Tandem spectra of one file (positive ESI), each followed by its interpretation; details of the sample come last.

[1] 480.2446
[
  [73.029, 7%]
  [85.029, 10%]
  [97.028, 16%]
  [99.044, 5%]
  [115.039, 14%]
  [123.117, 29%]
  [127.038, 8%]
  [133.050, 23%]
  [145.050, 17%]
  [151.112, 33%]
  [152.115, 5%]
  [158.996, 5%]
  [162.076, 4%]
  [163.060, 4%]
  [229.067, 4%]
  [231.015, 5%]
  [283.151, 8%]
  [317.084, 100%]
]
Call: Ion C21H38NO11+, likely [M+NH4]+ of C21H34O11; structure open. Retention time: 4.6 min.
Fragment ions: m/z 73.029 C3H5O2+; m/z 85.029 C4H5O2+; m/z 97.028 C5H5O2+; m/z 99.044 C5H7O2+; m/z 115.039 C5H7O3+; m/z 123.117 C9H15+; m/z 127.038 C6H7O3+; m/z 133.050 C5H9O4+; m/z 145.050 C6H9O4+; m/z 151.112 C10H15O+; m/z 162.076 C6H12NO4+; m/z 163.060 C6H11O5+; m/z 231.015 C8H7O8+

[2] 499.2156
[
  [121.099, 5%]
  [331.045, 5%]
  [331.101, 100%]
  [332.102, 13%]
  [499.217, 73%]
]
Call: Best ion formula, uncertain: C22H36NaO11+. Retention time: 4.6 min.
Candidates for C22H36O11 [M+Na]+, with the chance of each: CC(C)=CCCC(C)=CC(=O)OC1OC(COC2OC(C)C(O)C(O)C2O)C(O)C(O)C1O (0.33); other (0.67)

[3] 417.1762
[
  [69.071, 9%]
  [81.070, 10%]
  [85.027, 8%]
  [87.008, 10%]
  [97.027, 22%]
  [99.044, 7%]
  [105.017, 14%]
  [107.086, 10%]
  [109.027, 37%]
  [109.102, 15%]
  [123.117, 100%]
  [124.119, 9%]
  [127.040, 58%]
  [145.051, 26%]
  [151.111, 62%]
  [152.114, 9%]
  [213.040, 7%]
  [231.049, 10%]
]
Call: Ion C19H29O10+, likely [M+H]+ of C19H28O10; structure open. Retention time: 5.1 min.
Fragment ions: m/z 81.070 C6H9+; m/z 87.008 C3H3O3+; m/z 99.044 C5H7O2+; m/z 107.086 C8H11+; m/z 109.027 C6H5O2+; m/z 109.102 C8H13+; m/z 123.117 C9H15+; m/z 127.040 C6H7O3+; m/z 151.111 C10H15O+; m/z 213.040 C9H9O6+; m/z 231.049 C9H11O7+ loss of C10H18O3

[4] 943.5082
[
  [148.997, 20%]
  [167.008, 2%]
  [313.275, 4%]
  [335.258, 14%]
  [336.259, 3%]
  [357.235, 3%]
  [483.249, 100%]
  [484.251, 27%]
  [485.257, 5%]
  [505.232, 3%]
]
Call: Best ion formula, uncertain: C46H82NaO14P2+. Another ion of the same compound would help confirm this. Retention time: 7.1 min.
Fragment ions: m/z 148.997 C2H7NaO4P+; m/z 313.275 C19H37O3+; m/z 335.258 C21H35O3+

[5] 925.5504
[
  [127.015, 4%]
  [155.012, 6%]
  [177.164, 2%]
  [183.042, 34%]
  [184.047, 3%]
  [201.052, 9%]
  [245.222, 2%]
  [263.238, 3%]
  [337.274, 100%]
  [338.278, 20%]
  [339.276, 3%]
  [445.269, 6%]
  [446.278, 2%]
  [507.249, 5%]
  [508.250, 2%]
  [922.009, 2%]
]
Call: Best ion formula, uncertain: C46H87O14P2+. Another ion of the same compound would help confirm this. Retention time: 7.5 min.
Fragment ions: m/z 127.015 C2H8O4P+; m/z 183.042 C5H12O5P+; m/z 201.052 C5H14O6P+; m/z 337.274 C21H37O3+; m/z 445.269 C23H42O6P+

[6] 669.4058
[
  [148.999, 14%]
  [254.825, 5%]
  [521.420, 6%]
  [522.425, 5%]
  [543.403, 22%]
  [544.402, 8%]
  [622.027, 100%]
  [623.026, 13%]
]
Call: Best ion formula, uncertain: C34H63NaO9P+. Another ion of the same compound would help confirm this. Much of the strong signal is not assigned to this ion. Retention time: 9.1 min.

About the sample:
Source given for the study: food metagenome
Instrument: maXis
Material: Cucumber_raw
Food category: food_source_plant
Setting: solid material, frozen
Extract: ethanol-water (19:1)
Method: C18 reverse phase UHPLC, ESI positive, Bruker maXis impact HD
Data set: GFOP - Food - Beverage - Data set 1
Keywords: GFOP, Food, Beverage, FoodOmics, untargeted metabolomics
